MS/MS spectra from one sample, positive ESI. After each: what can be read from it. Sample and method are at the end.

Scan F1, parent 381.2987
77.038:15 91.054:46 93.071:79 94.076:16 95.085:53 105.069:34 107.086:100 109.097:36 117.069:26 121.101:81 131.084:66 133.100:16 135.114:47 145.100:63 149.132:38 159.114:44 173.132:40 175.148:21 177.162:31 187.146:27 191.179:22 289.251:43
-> Tentatively the lipid MG 20:3 (C23H40O4, [M+H]+). RT 8.1 min.
Assigned peaks: m/z 77.038 C6H5+; m/z 91.054 C7H7+; m/z 93.071 C7H9+; m/z 95.085 C7H11+; m/z 105.069 C8H9+; m/z 107.086 C8H11+; m/z 117.069 C9H9+; m/z 121.101 C9H13+; m/z 133.100 C10H13+; m/z 145.100 C11H13+; m/z 149.132 C11H17+; m/z 173.132 C13H17+; m/z 175.148 C13H19+; m/z 191.179 C14H23+ loss of C9H18O4; m/z 289.251 C20H33O+ loss of C3H8O3

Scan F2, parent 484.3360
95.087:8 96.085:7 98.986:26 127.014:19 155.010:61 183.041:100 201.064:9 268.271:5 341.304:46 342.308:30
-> Best ion formula, uncertain: C23H51NO7P+. Likely class: Glycerophospholipids. RT 9.6 min.
Assigned peaks: m/z 127.014 C2H8O4P+; m/z 155.010 C3H8O5P+; m/z 183.041 C5H12O5P+; m/z 341.304 C21H41O3+ loss of C2H10NO4P

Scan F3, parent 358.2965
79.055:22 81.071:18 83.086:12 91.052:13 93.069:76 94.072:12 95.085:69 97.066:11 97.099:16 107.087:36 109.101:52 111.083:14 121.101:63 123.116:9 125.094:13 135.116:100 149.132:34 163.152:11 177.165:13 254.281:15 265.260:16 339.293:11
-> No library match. Formula candidates: C20H40NO4+, score 0.45. Small ions: 149.132 C11H17+, 135.116 C10H15+, 123.116 C9H15+, 121.101 C9H13+, 109.101 C8H13+, 97.066 C6H9O+, 95.085 C7H11+, 93.069 C7H9+, 81.071 C6H9+. RT 8.2 min.

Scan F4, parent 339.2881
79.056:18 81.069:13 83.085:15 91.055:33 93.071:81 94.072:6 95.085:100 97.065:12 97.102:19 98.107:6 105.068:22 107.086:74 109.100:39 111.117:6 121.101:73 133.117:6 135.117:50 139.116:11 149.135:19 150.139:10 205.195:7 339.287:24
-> Composition C21H39O3+; not identified further. RT 8.2 min.
Assigned peaks: m/z 81.069 C6H9+; m/z 83.085 C6H11+; m/z 91.055 C7H7+; m/z 95.085 C7H11+; m/z 97.065 C6H9O+; m/z 107.086 C8H11+; m/z 111.117 C8H15+; m/z 121.101 C9H13+; m/z 135.117 C10H15+; m/z 205.195 C15H25+ loss of C6H14O3; m/z 339.287 C21H39O3+ (precursor)

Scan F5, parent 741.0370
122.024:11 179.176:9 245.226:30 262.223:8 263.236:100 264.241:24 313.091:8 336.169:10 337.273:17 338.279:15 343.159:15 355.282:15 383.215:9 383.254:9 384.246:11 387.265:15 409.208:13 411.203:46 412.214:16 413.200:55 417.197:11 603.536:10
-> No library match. No confident formula. RT 7.8 min.

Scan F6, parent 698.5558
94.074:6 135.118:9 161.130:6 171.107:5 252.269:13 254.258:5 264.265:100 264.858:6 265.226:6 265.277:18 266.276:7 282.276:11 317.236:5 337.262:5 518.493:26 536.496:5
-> Composition C40H76NO8+; not identified further. Another ion of the same compound would help confirm this. Much of the strong signal is not assigned to this ion. RT 10.3 min.

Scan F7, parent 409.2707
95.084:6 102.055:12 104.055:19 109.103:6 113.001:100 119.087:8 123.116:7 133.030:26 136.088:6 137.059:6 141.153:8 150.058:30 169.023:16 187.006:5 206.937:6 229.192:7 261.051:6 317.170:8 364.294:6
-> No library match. No confident formula. Small ions: 169.023 C6H5N2O4+, 102.055 C4H8NO2+. RT 8.0 min.

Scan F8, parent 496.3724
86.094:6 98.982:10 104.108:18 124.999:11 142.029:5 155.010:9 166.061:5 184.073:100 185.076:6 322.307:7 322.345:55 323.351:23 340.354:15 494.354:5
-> Likely formula C25H54NO6P ([M+H]+, ion C25H55NO6P+). Likely class: Glycerophospholipids. RT 8.2 min.
Assigned peaks: m/z 124.999 C2H6O4P+; m/z 155.010 C3H8O5P+; m/z 184.073 C5H15NO4P+; m/z 322.345 C22H44N+ loss of C3H11O6P; m/z 340.354 C22H46NO+ loss of C3H9O5P

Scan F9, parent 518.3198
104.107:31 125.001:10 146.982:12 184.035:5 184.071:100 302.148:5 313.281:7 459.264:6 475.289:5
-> Composition C24H50NNaO7P+; not identified further. Likely class: Glycerophospholipids. This scan alone may not settle the call. RT 7.5 min.
Assigned peaks: m/z 104.107 C5H14NO+; m/z 146.982 C2H5NaO4P+; m/z 302.148 C12H26NNaO4P+

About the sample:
Species: Mus musculus
Acquired on: maXis
Health: healthy
Treatment: gavage of Glycocholic acid
Material: duodenum
Background: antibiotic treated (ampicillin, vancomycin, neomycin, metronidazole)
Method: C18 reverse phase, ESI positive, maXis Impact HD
Extract: methanol-water (7:3)
Project: Antibiotic Mice All Tissue
Repository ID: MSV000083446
